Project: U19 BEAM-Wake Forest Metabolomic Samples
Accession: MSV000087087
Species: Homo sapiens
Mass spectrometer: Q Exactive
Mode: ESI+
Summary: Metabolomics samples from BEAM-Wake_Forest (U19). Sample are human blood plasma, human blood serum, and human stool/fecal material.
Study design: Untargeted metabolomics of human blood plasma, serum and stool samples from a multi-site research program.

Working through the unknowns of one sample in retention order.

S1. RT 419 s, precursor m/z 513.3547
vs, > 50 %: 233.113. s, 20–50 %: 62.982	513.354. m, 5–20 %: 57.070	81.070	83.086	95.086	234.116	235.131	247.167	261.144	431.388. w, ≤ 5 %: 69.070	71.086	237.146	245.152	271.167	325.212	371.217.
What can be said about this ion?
Ion formula probably C27H49N2O7+. This scan alone may not settle the call. (p = 0.68).
Fragment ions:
- 57.070 = C4H9+
- 69.070 = C5H9+
- 71.086 = C5H11+
- 81.070 = C6H9+
- 83.086 = C6H11+
- 95.086 = C7H11+
- 233.113 = C9H17N2O5+
- 371.217 = C18H31N2O6+
- 513.354 = C27H49N2O7+ precursor

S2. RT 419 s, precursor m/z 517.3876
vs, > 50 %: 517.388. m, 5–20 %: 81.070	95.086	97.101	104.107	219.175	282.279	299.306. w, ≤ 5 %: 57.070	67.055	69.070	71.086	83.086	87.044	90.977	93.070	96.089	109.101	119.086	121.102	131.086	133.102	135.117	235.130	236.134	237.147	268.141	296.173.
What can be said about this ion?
Ion formula probably C32H53O5+. This scan alone may not settle the call. (p = 0.86).
Fragment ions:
- 57.070 = C4H9+
- 67.055 = C5H7+
- 69.070 = C5H9+
- 71.086 = C5H11+
- 81.070 = C6H9+
- 83.086 = C6H11+
- 87.044 = C4H7O2+
- 93.070 = C7H9+
- 95.086 = C7H11+
- 97.101 = C7H13+
- 109.101 = C8H13+
- 119.086 = C9H11+
- 121.102 = C9H13+
- 131.086 = C10H11+
- 133.102 = C10H13+
- 135.117 = C10H15+
- 219.175 = C15H23O+
- 517.388 = C32H53O5+ precursor

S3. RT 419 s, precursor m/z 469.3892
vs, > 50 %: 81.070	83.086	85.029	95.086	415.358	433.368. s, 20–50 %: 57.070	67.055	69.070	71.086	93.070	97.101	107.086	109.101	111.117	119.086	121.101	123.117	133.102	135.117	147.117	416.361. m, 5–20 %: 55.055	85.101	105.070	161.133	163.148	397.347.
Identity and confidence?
C28H53O5+; most likely C28H52O5 as [M+H]+. No structure assigned. This scan alone may not settle the call. (p = 0.72).
Fragment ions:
- 55.055 = C4H7+
- 57.070 = C4H9+
- 67.055 = C5H7+
- 69.070 = C5H9+
- 71.086 = C5H11+
- 81.070 = C6H9+
- 83.086 = C6H11+
- 85.029 = C4H5O2+
- 85.101 = C6H13+
- 93.070 = C7H9+
- 95.086 = C7H11+
- 97.101 = C7H13+
- 105.070 = C8H9+
- 107.086 = C8H11+
- 109.101 = C8H13+
- 111.117 = C8H15+
- 119.086 = C9H11+
- 121.101 = C9H13+
- 123.117 = C9H15+
- 133.102 = C10H13+
- 135.117 = C10H15+
- 147.117 = C11H15+
- 161.133 = C12H17+
- 163.148 = C12H19+
- 397.347 = C28H45O+
- 415.358 = C28H47O2+
- 433.368 = C28H49O3+
